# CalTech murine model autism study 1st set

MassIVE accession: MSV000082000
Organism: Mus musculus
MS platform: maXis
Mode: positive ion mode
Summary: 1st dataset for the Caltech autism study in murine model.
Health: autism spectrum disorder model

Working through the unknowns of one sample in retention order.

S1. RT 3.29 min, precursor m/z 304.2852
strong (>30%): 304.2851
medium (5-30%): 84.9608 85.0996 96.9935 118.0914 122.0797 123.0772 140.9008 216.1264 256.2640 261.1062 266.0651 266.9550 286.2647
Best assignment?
Tentative composition C17H38NO3+.

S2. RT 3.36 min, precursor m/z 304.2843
strong (>30%): 304.2846 [precursor]
medium (5-30%): 256.2639 [C16H34NO+ loss of CH4O2]
weak (<5%): 119.0921 122.0810 [C4H12NO3+] 146.9994 160.0278 174.1482 193.1984 209.8555 214.9726 242.2424 255.1320 257.2679 263.1422
Best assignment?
Tentative composition C17H38NO3+. This scan alone may not settle the call. Confidence 0.88.

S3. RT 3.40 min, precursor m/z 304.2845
strong (>30%): 304.2844 [precursor]
medium (5-30%): 256.2632 [C16H34NO+ loss of CH4O2]
weak (<5%): 88.0679 118.0842 195.9055 224.2292 225.0207 247.9906 248.9881 257.2624 260.2573 [C15H34NO2+ loss of C2H4O] 267.9786 286.2719 [C17H36NO2+ loss of H2O] 302.2812
Identity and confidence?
Tentative composition C17H38NO3+. This scan alone may not settle the call. Confidence 0.86.

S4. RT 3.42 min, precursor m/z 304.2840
strong (>30%): 304.2850 [precursor]
medium (5-30%): 256.2634 [C16H34NO+ loss of CH4O2] 302.2646
weak (<5%): 116.0691 [C5H10NO2+] 118.0868 [C5H12NO2+] 120.0682 122.0800 [C4H12NO3+] 140.1436 [C9H18N+] 159.8975 169.9309 214.9976 257.2687 266.0964 281.8891
Annotation?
C17H38NO3+; most likely C17H37NO3 as [M+H]+. No structure assigned. Confidence 0.71.

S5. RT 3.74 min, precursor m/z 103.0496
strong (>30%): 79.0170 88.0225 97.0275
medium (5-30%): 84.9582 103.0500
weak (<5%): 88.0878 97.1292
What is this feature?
Tentative composition C3H7N2O2+. This scan alone may not settle the call. Some main peaks are unassigned, so the spectrum may be mixed.

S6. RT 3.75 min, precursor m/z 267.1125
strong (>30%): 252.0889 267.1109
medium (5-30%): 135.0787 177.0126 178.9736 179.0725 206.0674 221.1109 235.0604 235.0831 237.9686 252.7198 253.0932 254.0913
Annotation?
C16H15N2O2+; most likely C16H14N2O2 as [M+H]+. No structure assigned.

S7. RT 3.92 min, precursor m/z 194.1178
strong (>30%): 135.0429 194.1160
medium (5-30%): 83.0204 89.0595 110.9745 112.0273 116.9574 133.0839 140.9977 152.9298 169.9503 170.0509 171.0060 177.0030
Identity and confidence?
Tentative composition C11H16NO2+.

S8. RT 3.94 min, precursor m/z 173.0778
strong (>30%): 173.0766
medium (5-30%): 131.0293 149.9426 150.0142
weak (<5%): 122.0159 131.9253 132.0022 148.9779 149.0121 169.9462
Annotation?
Tentative composition C6H14NaO4+. This spectrum alone may not be enough to confirm it.
